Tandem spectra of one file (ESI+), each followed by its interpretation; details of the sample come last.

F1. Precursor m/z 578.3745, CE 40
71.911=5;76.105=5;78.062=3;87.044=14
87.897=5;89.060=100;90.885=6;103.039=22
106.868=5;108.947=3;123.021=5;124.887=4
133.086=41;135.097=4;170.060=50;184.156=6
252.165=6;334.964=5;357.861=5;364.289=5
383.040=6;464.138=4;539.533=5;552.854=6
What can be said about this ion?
By mass alone: 133.086 C6H13O3+, 103.039 C4H7O3+, 89.060 C4H9O2+, 87.044 C4H7O2+. Often a marker: 133.086 (polyethylene glycol unit), 89.060 (polyethylene glycol unit); isomers are possible. Formula candidates: C29H58NO6P2+ 0.33.

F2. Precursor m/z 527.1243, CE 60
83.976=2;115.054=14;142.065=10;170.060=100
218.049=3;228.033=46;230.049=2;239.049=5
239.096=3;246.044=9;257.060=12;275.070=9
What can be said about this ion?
By mass alone: 142.065 C10H8N+, 115.054 C9H7+.

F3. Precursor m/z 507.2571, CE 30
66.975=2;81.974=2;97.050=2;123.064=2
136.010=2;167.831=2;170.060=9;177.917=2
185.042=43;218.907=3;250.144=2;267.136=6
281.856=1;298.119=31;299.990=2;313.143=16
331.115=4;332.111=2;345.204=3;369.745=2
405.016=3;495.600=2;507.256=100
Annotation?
Unknown.

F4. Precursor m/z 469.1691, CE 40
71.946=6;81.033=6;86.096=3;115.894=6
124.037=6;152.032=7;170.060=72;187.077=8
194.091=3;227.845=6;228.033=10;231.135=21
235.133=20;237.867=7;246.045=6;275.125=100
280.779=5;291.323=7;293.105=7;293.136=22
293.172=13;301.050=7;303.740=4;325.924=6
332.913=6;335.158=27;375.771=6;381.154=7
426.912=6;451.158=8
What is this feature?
Tentative composition C20H30NaO11+. This scan alone may not settle the call. Estimated probability 0.82.
Annotated peaks: m/z 451.158 C20H28NaO10+; m/z 381.154 C19H25O8+; m/z 293.172 C15H26NaO4+; m/z 293.136 C14H22NaO5+; m/z 275.125 C14H20NaO4+; m/z 235.133 C14H19O3+; m/z 231.135 C13H20NaO2+; m/z 81.033 C5H5O+

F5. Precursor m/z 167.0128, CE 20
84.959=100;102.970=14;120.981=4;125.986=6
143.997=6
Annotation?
Likely inorganic or metal-containing ion. Estimated probability 0.80.

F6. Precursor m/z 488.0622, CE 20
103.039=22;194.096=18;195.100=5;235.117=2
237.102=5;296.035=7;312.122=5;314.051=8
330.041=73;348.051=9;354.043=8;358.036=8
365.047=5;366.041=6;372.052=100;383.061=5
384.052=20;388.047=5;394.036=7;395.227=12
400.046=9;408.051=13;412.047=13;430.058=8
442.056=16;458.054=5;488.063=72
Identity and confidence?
Neutral losses: CH2O2 to 442.056. By mass alone: 103.039 C4H7O3+. Formula candidates: C20H19NNaO10S+ 0.14.

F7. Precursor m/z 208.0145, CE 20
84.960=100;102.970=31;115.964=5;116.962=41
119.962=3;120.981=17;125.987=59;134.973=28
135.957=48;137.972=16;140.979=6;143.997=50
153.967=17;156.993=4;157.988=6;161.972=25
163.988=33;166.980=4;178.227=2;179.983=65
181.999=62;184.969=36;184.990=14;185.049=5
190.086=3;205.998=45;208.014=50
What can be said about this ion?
Likely inorganic or metal-containing ion. Estimated probability 0.80.

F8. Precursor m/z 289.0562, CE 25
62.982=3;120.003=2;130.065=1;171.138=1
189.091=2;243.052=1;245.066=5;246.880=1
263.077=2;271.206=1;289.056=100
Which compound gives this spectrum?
Neutral losses: CO2 to 245.066, CH2O2 to 243.052. By mass alone: 130.065 C9H8N+. Often a marker: 130.065 (indole methylene); isomers are possible.

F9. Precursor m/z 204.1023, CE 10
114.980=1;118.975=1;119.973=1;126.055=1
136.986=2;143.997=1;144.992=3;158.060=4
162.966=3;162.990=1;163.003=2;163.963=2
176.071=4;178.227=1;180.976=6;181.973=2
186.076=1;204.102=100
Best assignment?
Composition C12H14NO2+; not identified further. This scan alone may not settle the call.

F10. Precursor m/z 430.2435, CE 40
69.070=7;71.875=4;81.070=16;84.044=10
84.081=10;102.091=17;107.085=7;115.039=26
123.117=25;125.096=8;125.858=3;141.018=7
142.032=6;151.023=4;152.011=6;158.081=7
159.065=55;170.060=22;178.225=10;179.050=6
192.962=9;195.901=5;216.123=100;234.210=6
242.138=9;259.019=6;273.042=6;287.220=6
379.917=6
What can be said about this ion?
[M+H]+ of C21H35NO8, probably COC(=O)CCC(=O)OCCN1C(C)(C)CC(OC(=O)CCC(=O)OC)CC1(C)C. Estimated probability 0.72.
Annotated peaks: m/z 216.123 C10H18NO4+; m/z 179.050 C13H7O+; m/z 170.060 C11H8NO+; m/z 159.065 C7H11O4+; m/z 158.081 C7H12NO3+; m/z 151.023 C4H7O6+; m/z 141.018 C6H5O4+; m/z 125.096 C8H13O+; m/z 123.117 C9H15+; m/z 115.039 C5H7O3+; m/z 107.085 C8H11+; m/z 102.091 C5H12NO+; m/z 84.081 C5H10N+ tetrahydropyridinium (piperidine type); m/z 84.044 C4H6NO+; m/z 81.070 C6H9+; m/z 69.070 C5H9+
Possible structures for C21H35NO8 [M+H]+ (probability): COC(=O)CCC(=O)OCCN1C(C)(C)CC(OC(=O)CCC(=O)OC)CC1(C)C (0.72); other (0.28)

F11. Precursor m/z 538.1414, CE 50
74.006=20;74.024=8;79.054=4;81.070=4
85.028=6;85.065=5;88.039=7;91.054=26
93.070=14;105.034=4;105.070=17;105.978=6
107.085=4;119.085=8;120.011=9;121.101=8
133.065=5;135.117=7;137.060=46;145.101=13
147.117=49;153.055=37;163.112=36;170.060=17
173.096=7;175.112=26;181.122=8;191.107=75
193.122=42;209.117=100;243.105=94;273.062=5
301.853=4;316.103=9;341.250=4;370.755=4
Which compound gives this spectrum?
By mass alone: 163.112 C11H15O+, 153.055 C8H9O3+, 147.117 C11H15+, 135.117 C10H15+, 121.101 C9H13+, 119.085 C9H11+, 105.070 C8H9+, 93.070 C7H9+, 91.054 C7H7+, 88.039 C3H6NO2+, 85.028 C4H5O2+, 74.024 C2H4NO2+. Often a marker: 91.054 (benzyl or tropylium); isomers are possible.

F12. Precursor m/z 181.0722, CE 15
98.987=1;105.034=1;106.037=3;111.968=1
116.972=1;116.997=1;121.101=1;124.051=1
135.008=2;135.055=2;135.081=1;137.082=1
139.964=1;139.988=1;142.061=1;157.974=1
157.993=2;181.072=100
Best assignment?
Ion C7H9N4O2+, likely [M+H]+ of C7H8N4O2; structure open.

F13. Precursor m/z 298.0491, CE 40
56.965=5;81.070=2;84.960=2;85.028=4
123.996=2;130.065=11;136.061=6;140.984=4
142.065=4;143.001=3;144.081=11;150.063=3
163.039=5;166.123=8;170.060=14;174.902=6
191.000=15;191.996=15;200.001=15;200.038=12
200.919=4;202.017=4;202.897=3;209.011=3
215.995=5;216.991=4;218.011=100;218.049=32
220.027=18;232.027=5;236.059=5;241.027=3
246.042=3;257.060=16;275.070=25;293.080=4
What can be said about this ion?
By mass alone: 144.081 C10H10N+, 130.065 C9H8N+.

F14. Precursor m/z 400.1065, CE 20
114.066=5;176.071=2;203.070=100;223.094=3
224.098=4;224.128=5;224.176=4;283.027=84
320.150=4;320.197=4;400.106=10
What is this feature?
Formula candidates: C17H22NO8S+ 0.56. If C17H22NO8S+: peaks explained: 283.027 C12H11O6S+, 224.128 C12H18NO3+, 203.070 C12H11O3+.

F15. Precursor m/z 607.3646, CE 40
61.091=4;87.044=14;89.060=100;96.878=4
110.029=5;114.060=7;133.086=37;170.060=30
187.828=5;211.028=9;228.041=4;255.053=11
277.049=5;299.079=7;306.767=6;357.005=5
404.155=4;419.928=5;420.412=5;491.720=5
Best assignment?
By mass alone: 133.086 C6H13O3+, 89.060 C4H9O2+, 87.044 C4H7O2+. Often a marker: 133.086 (polyethylene glycol unit), 89.060 (polyethylene glycol unit); isomers are possible.

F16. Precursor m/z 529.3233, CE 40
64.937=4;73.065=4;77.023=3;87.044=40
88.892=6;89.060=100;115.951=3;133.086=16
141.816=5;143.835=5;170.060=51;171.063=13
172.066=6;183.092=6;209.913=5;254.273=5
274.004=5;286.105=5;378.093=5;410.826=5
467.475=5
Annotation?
By mass alone: 133.086 C6H13O3+, 89.060 C4H9O2+, 87.044 C4H7O2+. Often a marker: 133.086 (polyethylene glycol unit), 89.060 (polyethylene glycol unit); isomers are possible.

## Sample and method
Species named by the depositors: Homo sapiens
Project: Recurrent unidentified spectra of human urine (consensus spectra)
